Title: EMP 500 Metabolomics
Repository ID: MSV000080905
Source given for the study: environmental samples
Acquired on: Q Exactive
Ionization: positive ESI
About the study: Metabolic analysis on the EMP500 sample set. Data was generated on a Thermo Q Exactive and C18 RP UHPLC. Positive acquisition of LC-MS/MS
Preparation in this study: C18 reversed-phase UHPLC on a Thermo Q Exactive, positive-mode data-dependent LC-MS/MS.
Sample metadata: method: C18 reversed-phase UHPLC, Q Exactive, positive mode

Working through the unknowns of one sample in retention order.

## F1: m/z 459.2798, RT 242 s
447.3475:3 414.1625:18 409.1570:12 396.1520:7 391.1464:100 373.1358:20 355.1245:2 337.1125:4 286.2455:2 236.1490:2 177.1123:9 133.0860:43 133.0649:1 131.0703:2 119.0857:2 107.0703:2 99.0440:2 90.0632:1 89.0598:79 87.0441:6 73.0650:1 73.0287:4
Best ion formula, uncertain: C20H43O11+. Some main peaks are unassigned, so the spectrum may be mixed.

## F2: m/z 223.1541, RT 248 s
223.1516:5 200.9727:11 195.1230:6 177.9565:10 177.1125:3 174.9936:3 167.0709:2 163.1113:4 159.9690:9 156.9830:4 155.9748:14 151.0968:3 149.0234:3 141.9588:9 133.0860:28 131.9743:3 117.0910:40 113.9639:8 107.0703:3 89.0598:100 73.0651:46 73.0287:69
[M+H]+ of C10H22O5; a weak lead is 3,6,9,12-Tetraoxatetradecan-1-ol, CCOCCOCCOCCOCCO or something close to it. Class: Organooxygen compounds.
Possible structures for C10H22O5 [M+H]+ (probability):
  3,6,9,12-Tetraoxatetradecan-1-ol, CCOCCOCCOCCOCCO, p=0.44
  none of these, p=0.56
Fragment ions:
  m/z 223.1516 C10H23O5+ (precursor)
  m/z 195.1230 C8H19O5+ (C2H4 lost)
  m/z 117.0910 C6H13O2+ (C4H10O3 lost)
  m/z 89.0598 C4H9O2+ (C6H14O3 lost)
  m/z 73.0651 C4H9O+ (C6H14O4 lost)
  m/z 73.0287 C3H5O2+ (C7H18O3 lost)

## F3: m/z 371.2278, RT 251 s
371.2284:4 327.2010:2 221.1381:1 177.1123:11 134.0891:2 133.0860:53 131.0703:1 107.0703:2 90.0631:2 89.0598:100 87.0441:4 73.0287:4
[M+H]+ of C16H34O9, probably Octaethylene glycol, OCCOCCOCCOCCOCCOCCOCCOCCO. Class: Organooxygen compounds.
Possible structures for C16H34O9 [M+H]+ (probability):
  Octaethylene glycol, OCCOCCOCCOCCOCCOCCOCCOCCO, p=0.74
  none of these, p=0.26
Fragment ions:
  m/z 371.2284 C16H35O9+ (precursor)
  m/z 177.1123 C8H17O4+ from *CCOCCOCCOCCO
  m/z 89.0598 C4H9O2+ from *CCOCCO
  m/z 87.0441 C4H7O2+

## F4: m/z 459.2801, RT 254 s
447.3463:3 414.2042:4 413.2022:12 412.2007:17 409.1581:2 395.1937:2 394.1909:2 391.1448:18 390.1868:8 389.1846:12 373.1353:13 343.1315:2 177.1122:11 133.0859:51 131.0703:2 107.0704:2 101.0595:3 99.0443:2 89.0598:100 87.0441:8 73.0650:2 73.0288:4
Tentatively decaethylene glycol, OCCOCCOCCOCCOCCOCCOCCOCCOCCOCCO (C20H42O11, [M+H]+). Class: Organooxygen compounds.
Possible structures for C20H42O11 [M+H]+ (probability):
  decaethylene glycol, OCCOCCOCCOCCOCCOCCOCCOCCOCCOCCO, p=0.64
  none of these, p=0.36
Fragment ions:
  m/z 177.1122 C8H17O4+
  m/z 89.0598 C4H9O2+
  m/z 87.0441 C4H7O2+

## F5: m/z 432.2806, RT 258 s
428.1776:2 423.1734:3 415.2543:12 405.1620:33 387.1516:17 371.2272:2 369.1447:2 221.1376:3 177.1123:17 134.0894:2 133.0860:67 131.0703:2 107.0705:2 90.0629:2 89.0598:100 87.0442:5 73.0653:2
[M+NH4]+ of C18H38O10, probably Nonaethylene glycol, OCCOCCOCCOCCOCCOCCOCCOCCOCCO. Class: Organooxygen compounds.
Possible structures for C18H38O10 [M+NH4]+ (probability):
  Nonaethylene glycol, OCCOCCOCCOCCOCCOCCOCCOCCOCCO, p=0.85
  none of these, p=0.15
Fragment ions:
  m/z 415.2543 C18H39O10+ (NH3 lost)
  m/z 177.1123 C8H17O4+ from *CCOCCOCCOCCO
  m/z 89.0598 C4H9O2+ from *CCOCCO
  m/z 87.0442 C4H7O2+

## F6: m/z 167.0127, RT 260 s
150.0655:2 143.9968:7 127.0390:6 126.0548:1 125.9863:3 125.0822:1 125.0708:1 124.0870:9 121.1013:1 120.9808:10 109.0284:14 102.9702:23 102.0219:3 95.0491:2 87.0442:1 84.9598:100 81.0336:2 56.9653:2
Reads as calcium adduct ion (CaC5H7N2O2+).

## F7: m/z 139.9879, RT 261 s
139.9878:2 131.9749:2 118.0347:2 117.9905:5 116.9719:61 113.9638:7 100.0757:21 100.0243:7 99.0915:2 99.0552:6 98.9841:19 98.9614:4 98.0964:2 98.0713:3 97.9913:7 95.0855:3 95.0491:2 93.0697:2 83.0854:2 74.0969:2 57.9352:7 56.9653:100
Likely inorganic or metal-containing ion.

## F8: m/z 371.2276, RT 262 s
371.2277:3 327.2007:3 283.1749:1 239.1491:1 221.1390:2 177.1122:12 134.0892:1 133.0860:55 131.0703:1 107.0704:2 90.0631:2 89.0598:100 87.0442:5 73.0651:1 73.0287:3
[M+H]+ of C16H34O9, probably Octaethylene glycol, OCCOCCOCCOCCOCCOCCOCCOCCO. Class: Organooxygen compounds.
Possible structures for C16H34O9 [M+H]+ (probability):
  Octaethylene glycol, OCCOCCOCCOCCOCCOCCOCCOCCO, p=0.74
  none of these, p=0.26
Fragment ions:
  m/z 371.2277 C16H35O9+ (precursor)
  m/z 177.1122 C8H17O4+ from *CCOCCOCCOCCO
  m/z 89.0598 C4H9O2+ from *CCOCCO
  m/z 87.0442 C4H7O2+

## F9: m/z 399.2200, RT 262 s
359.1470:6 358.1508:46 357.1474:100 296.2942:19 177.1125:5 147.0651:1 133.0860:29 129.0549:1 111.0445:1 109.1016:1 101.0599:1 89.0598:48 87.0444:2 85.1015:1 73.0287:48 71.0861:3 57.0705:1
Ion C17H35O10+, likely [M+H]+ of C17H34O10; structure open. Some main peaks are unassigned, so the spectrum may be mixed.

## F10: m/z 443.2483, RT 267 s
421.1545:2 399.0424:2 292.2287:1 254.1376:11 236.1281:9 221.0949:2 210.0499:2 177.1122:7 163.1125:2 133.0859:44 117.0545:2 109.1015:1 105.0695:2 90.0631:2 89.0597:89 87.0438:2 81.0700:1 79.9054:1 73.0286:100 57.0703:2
Ion C19H39O11+, likely [M+H]+ of C19H38O11; structure open.
Possible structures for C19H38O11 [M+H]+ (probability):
  O=COCCOCCOCCOCCOCCOCCOCCOCCOCCO (in silico), p=0.17
  O=C(O)CCOCCOCCOCCOCCOCCOCCOCCOCCO, p=0.05
  none of these, p=0.78
Fragment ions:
  m/z 177.1122 C8H17O4+
  m/z 89.0597 C4H9O2+
  m/z 73.0286 C3H5O2+

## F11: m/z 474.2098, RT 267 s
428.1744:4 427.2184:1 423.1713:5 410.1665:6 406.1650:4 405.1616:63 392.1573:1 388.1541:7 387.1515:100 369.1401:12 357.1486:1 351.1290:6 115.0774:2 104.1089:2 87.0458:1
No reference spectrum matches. Tentative formulas, best first: C18H37NO11P+ (78% of fragment height).

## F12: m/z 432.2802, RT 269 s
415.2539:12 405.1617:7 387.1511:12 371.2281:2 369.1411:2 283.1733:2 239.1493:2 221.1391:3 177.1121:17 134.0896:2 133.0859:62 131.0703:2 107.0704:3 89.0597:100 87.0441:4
[M+NH4]+ of C18H38O10, probably Nonaethylene glycol, OCCOCCOCCOCCOCCOCCOCCOCCOCCO. Class: Organooxygen compounds.
Possible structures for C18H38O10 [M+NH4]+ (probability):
  Nonaethylene glycol, OCCOCCOCCOCCOCCOCCOCCOCCOCCO, p=0.87
  none of these, p=0.13
Fragment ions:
  m/z 415.2539 C18H39O10+ (NH3 lost)
  m/z 177.1121 C8H17O4+ from *CCOCCOCCOCCO
  m/z 89.0597 C4H9O2+ from *CCOCCO
  m/z 87.0441 C4H7O2+

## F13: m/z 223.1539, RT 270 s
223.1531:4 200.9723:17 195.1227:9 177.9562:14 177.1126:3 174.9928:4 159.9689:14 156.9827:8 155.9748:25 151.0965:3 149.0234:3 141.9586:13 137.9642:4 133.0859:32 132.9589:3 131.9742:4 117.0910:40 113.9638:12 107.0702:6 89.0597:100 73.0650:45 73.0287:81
Tentatively 3,6,9,12-Tetraoxatetradecan-1-ol, CCOCCOCCOCCOCCO (C10H22O5, [M+H]+). Class: Organooxygen compounds. A better scan would help confirm this.
Possible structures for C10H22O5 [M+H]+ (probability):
  3,6,9,12-Tetraoxatetradecan-1-ol, CCOCCOCCOCCOCCO, p=0.65
  none of these, p=0.35
Fragment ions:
  m/z 223.1531 C10H23O5+ (precursor)
  m/z 195.1227 C8H19O5+ (C2H4 lost)
  m/z 117.0910 C6H13O2+ (C4H10O3 lost)
  m/z 107.0702 C4H11O3+ (C6H12O2 lost)
  m/z 89.0597 C4H9O2+ (C6H14O3 lost)
  m/z 73.0650 C4H9O+ (C6H14O4 lost)
  m/z 73.0287 C3H5O2+ (C7H18O3 lost)

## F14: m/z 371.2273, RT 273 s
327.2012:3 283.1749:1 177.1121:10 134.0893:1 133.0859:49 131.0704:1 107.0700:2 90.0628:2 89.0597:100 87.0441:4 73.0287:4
[M+H]+ of C16H34O9, probably Octaethylene glycol, OCCOCCOCCOCCOCCOCCOCCOCCO. Class: Organooxygen compounds.
Possible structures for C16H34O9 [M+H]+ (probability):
  Octaethylene glycol, OCCOCCOCCOCCOCCOCCOCCOCCO, p=0.74
  none of these, p=0.26
Fragment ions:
  m/z 177.1121 C8H17O4+ from *CCOCCOCCOCCO
  m/z 89.0597 C4H9O2+ from *CCOCCO
  m/z 87.0441 C4H7O2+

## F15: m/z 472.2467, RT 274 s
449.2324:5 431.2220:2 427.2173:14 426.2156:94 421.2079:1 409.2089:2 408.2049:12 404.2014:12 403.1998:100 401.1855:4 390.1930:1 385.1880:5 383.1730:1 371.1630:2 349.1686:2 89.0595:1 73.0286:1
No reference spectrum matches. Tentative formulas, best first: C23H39NO7P+ (75% of fragment height).

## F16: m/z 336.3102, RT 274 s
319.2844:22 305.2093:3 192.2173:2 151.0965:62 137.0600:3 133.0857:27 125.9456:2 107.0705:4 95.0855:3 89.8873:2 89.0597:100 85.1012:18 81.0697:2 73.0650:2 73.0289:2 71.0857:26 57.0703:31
[M+NH4]+ of C18H38O4; probably Triethylene Glycol Monododecyl Ether, CCCCCCCCCCCCOCCOCCOCCO or a near isomer. Class: Organooxygen compounds.
Possible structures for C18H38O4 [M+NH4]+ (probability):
  Triethylene Glycol Monododecyl Ether, CCCCCCCCCCCCOCCOCCOCCO, p=0.79
  2-[2-[2-(10-methylundecoxy)ethoxy]ethoxy]ethanol, CC(C)CCCCCCCCCOCCOCCOCCO, p=0.03
  none of these, p=0.18
Fragment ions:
  m/z 319.2844 C18H39O4+ (NH3 lost)
  m/z 151.0965 C6H15O4+ (C12H27N lost)
  m/z 107.0705 C4H11O3+
  m/z 85.1012 C6H13+
  m/z 71.0857 C5H11+
  m/z 57.0703 C4H9+

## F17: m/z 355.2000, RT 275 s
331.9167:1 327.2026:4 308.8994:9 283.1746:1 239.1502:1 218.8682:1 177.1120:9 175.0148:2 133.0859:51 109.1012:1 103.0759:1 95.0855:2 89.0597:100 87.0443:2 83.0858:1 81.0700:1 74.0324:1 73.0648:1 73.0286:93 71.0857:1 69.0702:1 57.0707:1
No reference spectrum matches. Formula: undetermined. Fragments with one fitting formula: 89.0597 C4H9O2+, 73.0286 C3H5O2+.

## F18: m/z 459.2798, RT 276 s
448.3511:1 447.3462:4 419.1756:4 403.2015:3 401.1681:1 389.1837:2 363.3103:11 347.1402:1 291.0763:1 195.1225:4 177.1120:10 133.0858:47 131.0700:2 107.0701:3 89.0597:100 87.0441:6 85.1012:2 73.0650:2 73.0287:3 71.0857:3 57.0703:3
Tentatively decaethylene glycol, OCCOCCOCCOCCOCCOCCOCCOCCOCCOCCO (C20H42O11, [M+H]+). Class: Organooxygen compounds.
Possible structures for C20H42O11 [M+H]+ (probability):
  decaethylene glycol, OCCOCCOCCOCCOCCOCCOCCOCCOCCOCCO, p=0.66
  none of these, p=0.34
Fragment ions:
  m/z 195.1225 C8H19O5+
  m/z 177.1120 C8H17O4+
  m/z 89.0597 C4H9O2+
  m/z 87.0441 C4H7O2+

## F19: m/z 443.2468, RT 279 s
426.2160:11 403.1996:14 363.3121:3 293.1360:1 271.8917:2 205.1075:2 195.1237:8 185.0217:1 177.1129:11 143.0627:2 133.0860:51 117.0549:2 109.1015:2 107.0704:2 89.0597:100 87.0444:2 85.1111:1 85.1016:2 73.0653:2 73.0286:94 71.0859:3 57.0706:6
Ion C19H39O11+, likely [M+H]+ of C19H38O11; structure open.
Possible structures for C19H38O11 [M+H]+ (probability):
  O=COCCOCCOCCOCCOCCOCCOCCOCCOCCO (in silico), p=0.17
  O=C(O)CCOCCOCCOCCOCCOCCOCCOCCOCCO, p=0.05
  none of these, p=0.78
Fragment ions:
  m/z 195.1237 C8H19O5+
  m/z 177.1129 C8H17O4+
  m/z 89.0597 C4H9O2+
  m/z 73.0286 C3H5O2+
  m/z 57.0706 C4H9+

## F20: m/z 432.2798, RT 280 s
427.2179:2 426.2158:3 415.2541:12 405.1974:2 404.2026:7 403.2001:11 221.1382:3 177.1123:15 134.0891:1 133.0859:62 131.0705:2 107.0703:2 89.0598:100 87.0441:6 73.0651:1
[M+NH4]+ of C18H38O10, probably Nonaethylene glycol, OCCOCCOCCOCCOCCOCCOCCOCCOCCO. Class: Organooxygen compounds.
Possible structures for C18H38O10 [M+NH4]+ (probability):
  Nonaethylene glycol, OCCOCCOCCOCCOCCOCCOCCOCCOCCO, p=0.87
  none of these, p=0.13
Fragment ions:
  m/z 415.2541 C18H39O10+ (NH3 lost)
  m/z 177.1123 C8H17O4+ from *CCOCCOCCOCCO
  m/z 89.0598 C4H9O2+ from *CCOCCO
  m/z 87.0441 C4H7O2+

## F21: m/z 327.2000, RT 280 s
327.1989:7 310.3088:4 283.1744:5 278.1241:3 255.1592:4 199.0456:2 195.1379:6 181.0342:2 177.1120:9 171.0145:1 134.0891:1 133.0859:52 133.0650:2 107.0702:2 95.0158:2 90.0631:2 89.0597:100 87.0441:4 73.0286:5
[M+H]+ of C14H30O8, probably heptaethylene glycol, OCCOCCOCCOCCOCCOCCOCCO. Class: Organooxygen compounds.
Possible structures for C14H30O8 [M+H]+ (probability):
  heptaethylene glycol, OCCOCCOCCOCCOCCOCCOCCO, p=0.73
  none of these, p=0.27
Fragment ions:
  m/z 327.1989 C14H31O8+ (precursor)
  m/z 283.1744 C12H27O7+ (C2H4O lost)
  m/z 255.1592 C14H23O4+ (H8O4 lost)
  m/z 195.1379 C12H19O2+ (C2H12O6 lost)
  m/z 177.1120 C8H17O4+ from *CCOCCOCCOCCO
  m/z 89.0597 C4H9O2+ from *CCOCCO
  m/z 87.0441 C4H7O2+
  m/z 73.0286 C3H5O2+

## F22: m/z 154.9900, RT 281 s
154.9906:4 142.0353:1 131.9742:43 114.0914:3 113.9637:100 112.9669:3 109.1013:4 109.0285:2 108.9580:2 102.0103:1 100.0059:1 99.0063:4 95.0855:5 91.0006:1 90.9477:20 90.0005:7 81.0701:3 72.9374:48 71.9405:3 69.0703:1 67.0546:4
Likely inorganic or metal-containing ion.
